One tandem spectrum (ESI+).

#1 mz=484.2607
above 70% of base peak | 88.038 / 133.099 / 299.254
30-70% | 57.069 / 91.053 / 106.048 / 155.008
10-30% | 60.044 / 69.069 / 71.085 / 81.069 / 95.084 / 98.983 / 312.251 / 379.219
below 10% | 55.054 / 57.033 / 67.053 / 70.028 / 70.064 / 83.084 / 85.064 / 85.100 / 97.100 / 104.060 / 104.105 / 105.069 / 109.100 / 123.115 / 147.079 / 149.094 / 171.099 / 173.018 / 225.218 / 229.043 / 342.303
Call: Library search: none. Formula: undetermined. Fragments with one fitting formula: 69.069 C5H9+, 67.053 C5H7+, 60.044 C2H6NO+, 57.069 C4H9+, 57.033 C3H5O+, 55.054 C4H7+. Retention time: 8.1 min.

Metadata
Source: Mus musculus
Acquired on: Q Exactive
Sample: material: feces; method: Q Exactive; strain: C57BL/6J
Data set: Hyperglycemic Gut Antibiotic Resilience
Repository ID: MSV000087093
